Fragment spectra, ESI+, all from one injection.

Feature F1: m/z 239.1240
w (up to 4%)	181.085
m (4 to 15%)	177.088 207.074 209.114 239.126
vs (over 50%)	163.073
Candidate ion formulas, none certain: C8H19N2O6+ 0.50. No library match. It comes off at 4.1 min.

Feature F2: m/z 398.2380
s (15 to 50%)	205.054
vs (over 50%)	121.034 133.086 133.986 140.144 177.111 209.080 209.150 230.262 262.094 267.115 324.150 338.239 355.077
Best ion formula, uncertain: C17H36NO9+. Another ion of the same compound would help confirm this. It comes off at 4.3 min.

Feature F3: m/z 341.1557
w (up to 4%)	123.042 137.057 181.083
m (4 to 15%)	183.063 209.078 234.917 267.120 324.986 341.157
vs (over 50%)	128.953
Best ion formula, uncertain: C15H26NaO7+. The call may need more than this one scan. Some main peaks are unassigned, so the spectrum may be mixed. It comes off at 3.3 min.

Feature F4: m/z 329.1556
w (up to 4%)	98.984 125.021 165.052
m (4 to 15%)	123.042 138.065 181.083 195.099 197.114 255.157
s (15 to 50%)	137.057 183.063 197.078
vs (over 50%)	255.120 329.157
Neutral losses: C2H2O3 to 255.157, C5H8O4 to 197.114. Candidate ion formulas, none certain: C14H26NaO7+ 0.08. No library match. It comes off at 4.3 min.

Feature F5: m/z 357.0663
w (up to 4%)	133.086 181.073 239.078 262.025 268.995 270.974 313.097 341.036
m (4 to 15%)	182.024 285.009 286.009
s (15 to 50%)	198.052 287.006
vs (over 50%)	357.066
Candidate ion formulas, none certain: C14H18N2O5PS+ 0.16. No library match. It comes off at 3.6 min.

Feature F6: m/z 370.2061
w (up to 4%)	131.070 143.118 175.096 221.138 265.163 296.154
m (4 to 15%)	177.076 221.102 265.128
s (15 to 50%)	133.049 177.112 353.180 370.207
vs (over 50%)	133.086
Neutral losses: NH3 to 353.180. Candidate ion formulas, none certain: C15H32NO9+ 0.73. If right, neutral C15H28O9, [M+NH4]+. Assuming C15H32NO9+: fragment formulas: 353.180 C15H29O9+, 265.128 C11H21O7+, 221.102 C9H17O6+, 177.112 C8H17O4+, 177.076 C7H13O5+, 133.086 C6H13O3+, 133.049 C5H9O4+. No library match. It comes off at 4.0 min.

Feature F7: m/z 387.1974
w (up to 4%)	106.963 179.104 [C9H16NaO2+] 234.917
m (4 to 15%)	123.042 [C5H8NaO2+] 128.954 137.057 [C6H10NaO2+] 138.065 181.083 [C8H14NaO3+] 197.078 [C8H14NaO4+] 313.162
s (15 to 50%)	183.062 [C7H12NaO4+] 195.099 [C9H16NaO3+] 255.120 [C11H20NaO5+]
vs (over 50%)	387.198 [C17H32NaO8+ precursor]
Likely formula C17H32O8 ([M+Na]+, ion C17H32NaO8+). Estimated probability 0.83. It comes off at 3.3 min.

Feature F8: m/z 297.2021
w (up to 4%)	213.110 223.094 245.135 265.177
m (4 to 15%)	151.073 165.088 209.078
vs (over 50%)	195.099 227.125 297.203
Candidate ion formulas, none certain: C12H29N2O6+ 0.16. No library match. It comes off at 3.9 min.

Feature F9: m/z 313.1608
w (up to 4%)	95.047 137.057 283.115
m (4 to 15%)	123.042 [C5H8NaO2+] 138.065 195.099 [C9H16NaO3+] 255.120 [C11H20NaO5+]
s (15 to 50%)	183.063 [C7H12NaO4+]
vs (over 50%)	181.084 [C8H14NaO3+] 313.162 [C14H26NaO6+ precursor]
Likely formula C14H26O6 ([M+Na]+, ion C14H26NaO6+). Estimated probability 0.88. It comes off at 3.9 min.

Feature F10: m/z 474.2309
w (up to 4%)	99.044 102.091 115.039 202.107 203.055
m (4 to 15%)	159.065 [C7H11O4+] 176.091 [C7H14NO4+] 220.081 [C8H14NO6+] 242.138 [C12H20NO4+] 286.128 [C13H20NO6+]
s (15 to 50%)	123.117 [C9H15+] 474.233 [C22H36NO10+ precursor]
vs (over 50%)	216.123 [C10H18NO4+] 260.113 [C11H18NO6+]
Best ion formula, uncertain: C22H36NO10+. Estimated probability 0.50. It comes off at 2.8 min.

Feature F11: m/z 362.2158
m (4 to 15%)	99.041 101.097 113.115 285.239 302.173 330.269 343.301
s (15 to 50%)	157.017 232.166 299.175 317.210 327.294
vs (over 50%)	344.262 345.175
The ion is C17H32NO7+. This scan alone may not settle the call. It comes off at 2.9 min.

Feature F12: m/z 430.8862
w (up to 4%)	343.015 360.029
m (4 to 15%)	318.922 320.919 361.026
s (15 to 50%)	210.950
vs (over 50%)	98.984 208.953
Reads as inorganic or metal-containing ion. Estimated probability 0.80. It comes off at 3.5 min.

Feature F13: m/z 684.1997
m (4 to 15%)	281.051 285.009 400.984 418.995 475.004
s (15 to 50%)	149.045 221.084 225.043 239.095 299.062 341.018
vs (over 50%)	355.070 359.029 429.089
Reads as siloxane background ion. Estimated probability 0.95. It comes off at 3.4 min.

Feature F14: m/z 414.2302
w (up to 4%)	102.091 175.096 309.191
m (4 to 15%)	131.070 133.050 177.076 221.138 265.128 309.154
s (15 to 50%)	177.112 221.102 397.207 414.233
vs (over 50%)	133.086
Candidate ion formulas, none certain: C17H36NO10+ 0.16. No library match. It comes off at 4.2 min.

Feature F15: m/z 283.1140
w (up to 4%)	92.027 97.954 265.149 281.231
m (4 to 15%)	123.041 [C5H8NaO2+] 177.112 [C8H17O4+] 225.076 230.955
s (15 to 50%)	133.086 [C6H13O3+] 209.078 [C9H14NaO4+]
vs (over 50%)	283.114 [C12H20NaO6+ precursor]
Likely formula C12H20O6 ([M+Na]+, ion C12H20NaO6+). This scan alone may not settle the call. Estimated probability 0.73. It comes off at 3.3 min.

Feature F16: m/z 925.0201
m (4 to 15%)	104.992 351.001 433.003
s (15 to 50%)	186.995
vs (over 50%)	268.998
Reads as salt cluster ion (C22H33O22Na12+). Estimated probability 0.86. It comes off at 3.2 min.

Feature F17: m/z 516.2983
m (4 to 15%)	103.039 [C4H7O3+] 105.996 111.044 [C6H7O2+] 173.081 [C8H13O4+] 177.112 [C8H17O4+] 261.133 [C12H21O6+]
s (15 to 50%)	99.044 [C5H7O2+] 104.992 133.086 [C6H13O3+] 155.070 [C8H11O3+] 187.999 268.998 270.002
vs (over 50%)	186.995
Best ion formula, uncertain: C22H46NO12+. This scan alone may not settle the call. Estimated probability 0.67. It comes off at 3.1 min.

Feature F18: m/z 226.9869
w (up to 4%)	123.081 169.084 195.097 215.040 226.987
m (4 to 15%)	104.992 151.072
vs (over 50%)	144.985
Reads as salt cluster ion (C4H7O5Na4+). Estimated probability 0.97. It comes off at 3.3 min.

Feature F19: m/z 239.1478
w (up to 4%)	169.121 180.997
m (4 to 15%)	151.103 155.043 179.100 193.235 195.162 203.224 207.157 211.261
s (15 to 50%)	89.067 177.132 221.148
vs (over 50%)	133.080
The ion is C10H23O6+. This scan alone may not settle the call. Some main peaks are unassigned, so the spectrum may be mixed. It comes off at 2.9 min.

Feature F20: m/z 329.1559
w (up to 4%)	125.021 [C4H6NaO3+] 128.954 239.089 [C10H16NaO5+]
m (4 to 15%)	98.984 123.042 [C5H8NaO2+] 138.065 164.920 181.083 [C8H14NaO3+] 195.099 [C9H16NaO3+]
s (15 to 50%)	137.057 [C6H10NaO2+] 183.063 [C7H12NaO4+] 197.078 [C8H14NaO4+] 255.120 [C11H20NaO5+]
vs (over 50%)	329.157 [C14H26NaO7+ precursor]
Likely formula C14H26O7 ([M+Na]+, ion C14H26NaO7+). This scan alone may not settle the call. Estimated probability 0.73. It comes off at 3.3 min.

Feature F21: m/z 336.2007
s (15 to 50%)	93.046 123.080 [C8H11O+] 138.091 [C8H12NO+] 164.107 [C10H14NO+] 169.085 [C9H13O3+] 318.240
vs (over 50%)	97.065 [C6H9O+] 99.044 [C5H7O2+] 101.060 [C5H9O2+] 115.075 [C6H11O2+] 131.070 [C6H11O3+] 204.137 [C13H18NO+] 222.149 [C13H20NO2+] 318.207
Best ion formula, uncertain: C15H30NO7+. Another ion of the same compound would help confirm this. Estimated probability 0.82. It comes off at 3.1 min.

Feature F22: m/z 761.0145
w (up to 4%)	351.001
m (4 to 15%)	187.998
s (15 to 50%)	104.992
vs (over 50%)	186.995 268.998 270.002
Reads as salt cluster ion (C18H27O18Na10+). Estimated probability 0.63. It comes off at 3.2 min.

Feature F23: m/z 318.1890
m (4 to 15%)	95.085 [C7H11+] 101.060 [C5H9O2+] 109.065 [C7H9O+] 113.060 [C6H9O2+] 123.080 [C8H11O+] 124.120 153.090 [C9H13O2+]
s (15 to 50%)	97.065 [C6H9O+] 103.095 115.075 [C6H11O2+] 123.117 [C9H15+] 157.086 [C8H13O3+]
vs (over 50%)	99.044 [C5H7O2+] 102.091
Best ion formula, uncertain: C15H28NO6+. Estimated probability 0.50. It comes off at 4.5 min.

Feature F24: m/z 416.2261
w (up to 4%)	133.086 159.065 162.076 228.123 242.139 284.185 298.201
m (4 to 15%)	176.092 [C7H14NO4+]
s (15 to 50%)	123.117 [C9H15+] 202.107 [C9H16NO4+]
vs (over 50%)	216.123 [C10H18NO4+] 416.228 [C20H34NO8+ precursor]
Best ion formula, uncertain: C20H34NO8+. Estimated probability 0.51. It comes off at 4.2 min.

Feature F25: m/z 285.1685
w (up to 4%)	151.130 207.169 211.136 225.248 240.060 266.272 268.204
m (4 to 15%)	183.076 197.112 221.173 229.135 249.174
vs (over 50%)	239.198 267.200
The ion is C15H25O5+. This scan alone may not settle the call. Some main peaks are unassigned, so the spectrum may be mixed. It comes off at 2.8 min.

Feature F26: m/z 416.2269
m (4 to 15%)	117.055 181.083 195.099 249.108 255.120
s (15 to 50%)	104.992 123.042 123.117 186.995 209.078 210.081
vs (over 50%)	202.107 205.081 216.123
Low-mass fragments fit 123.117 C9H15+, 117.055 C5H9O3+. Formula: undetermined. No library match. It comes off at 3.1 min.

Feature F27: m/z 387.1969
w (up to 4%)	138.065 139.073 [C6H12NaO2+] 197.078 [C8H14NaO4+] 239.125 [C11H20NaO4+] 255.157 [C12H24NaO4+]
m (4 to 15%)	123.042 [C5H8NaO2+] 137.057 [C6H10NaO2+] 181.083 [C8H14NaO3+] 183.062 [C7H12NaO4+] 253.141 [C12H22NaO4+]
s (15 to 50%)	195.099 [C9H16NaO3+] 255.120 [C11H20NaO5+] 313.162 [C14H26NaO6+]
vs (over 50%)	387.199 [C17H32NaO8+ precursor]
Likely formula C17H32O8 ([M+Na]+, ion C17H32NaO8+). Estimated probability 0.86. It comes off at 4.3 min.

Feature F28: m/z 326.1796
m (4 to 15%)	177.076 [C7H13O5+] 177.112 [C8H17O4+] 221.139 [C10H21O5+]
s (15 to 50%)	133.050 [C5H9O4+] 221.102 [C9H17O6+] 309.155 [C13H25O8+]
vs (over 50%)	133.086 [C6H13O3+] 326.182 [C13H28NO8+ precursor]
Tentatively 1,3,6,9,12,15,18-heptaoxacycloicosan-2-one, O=C1OCCOCCOCCOCCOCCOCCO1 (C13H24O8, [M+NH4]+). Estimated probability 0.70. It comes off at 3.9 min.
Ranked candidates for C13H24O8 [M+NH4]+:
1,3,6,9,12,15,18-heptaoxacycloicosan-2-one, O=C1OCCOCCOCCOCCOCCOCCO1 0.70
1,4,7,10,13,16-hexaoxacyclooctadecane-2-carboxylic acid, O=C(O)C1COCCOCCOCCOCCOCCO1 0.05
none of these 0.25

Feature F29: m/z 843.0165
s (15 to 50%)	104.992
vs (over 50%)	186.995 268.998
Reads as salt cluster ion (C20H30O20Na11+). Estimated probability 0.66. It comes off at 3.2 min.

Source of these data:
Source: Homo sapiens
Instrument: LTQ Orbitrap Velos
Run details: time: 48 h; material: primary lung fibroblasts; treatment: icMERS-CoV infection; method: lipidomics LC-MS/MS, HSST3 column, positive mode
Title: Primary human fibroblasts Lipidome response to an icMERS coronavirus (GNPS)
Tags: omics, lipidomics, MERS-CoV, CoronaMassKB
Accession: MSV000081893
